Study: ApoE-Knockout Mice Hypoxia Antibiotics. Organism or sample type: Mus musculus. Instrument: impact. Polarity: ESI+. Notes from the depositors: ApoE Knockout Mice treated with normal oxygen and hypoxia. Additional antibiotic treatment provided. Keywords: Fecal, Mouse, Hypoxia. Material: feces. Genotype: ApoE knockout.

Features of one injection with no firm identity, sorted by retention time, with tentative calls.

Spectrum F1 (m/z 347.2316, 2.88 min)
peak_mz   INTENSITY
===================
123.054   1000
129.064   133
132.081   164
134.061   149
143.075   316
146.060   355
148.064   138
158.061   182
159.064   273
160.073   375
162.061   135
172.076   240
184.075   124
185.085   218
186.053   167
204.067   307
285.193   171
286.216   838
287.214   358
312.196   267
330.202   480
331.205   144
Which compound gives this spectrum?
Best ion formula, uncertain: C20H31N2O3+.

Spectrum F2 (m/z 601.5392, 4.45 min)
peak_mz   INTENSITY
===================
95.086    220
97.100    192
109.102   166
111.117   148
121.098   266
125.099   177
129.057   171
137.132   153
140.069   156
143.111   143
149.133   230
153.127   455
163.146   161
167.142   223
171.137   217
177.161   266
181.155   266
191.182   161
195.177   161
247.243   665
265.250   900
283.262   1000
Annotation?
The ion is C36H73O6+.

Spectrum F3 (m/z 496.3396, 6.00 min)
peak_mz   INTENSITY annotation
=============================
86.099    112
104.105   191
123.120   104
124.999   81        C2H6O4P+
162.134   79
165.161   69
175.034   89
184.073   1000      C5H15NO4P+
185.075   196
187.074   94        C12H11O2+
203.111   86
227.176   76
373.322   76
478.327   66        C24H49NO6P+
482.415   59
496.334   79        C24H51NO7P+ (precursor)
Annotation?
The ion is C24H51NO7P+. This scan alone may not settle the call.

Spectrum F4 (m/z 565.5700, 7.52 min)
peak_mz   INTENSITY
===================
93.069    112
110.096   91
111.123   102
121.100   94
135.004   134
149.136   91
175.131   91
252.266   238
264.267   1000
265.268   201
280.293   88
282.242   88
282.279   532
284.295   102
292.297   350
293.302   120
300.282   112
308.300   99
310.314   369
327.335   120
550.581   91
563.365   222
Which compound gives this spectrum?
By mass alone: 110.096 C7H12N+, 93.069 C7H9+. Formula: undetermined. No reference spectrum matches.
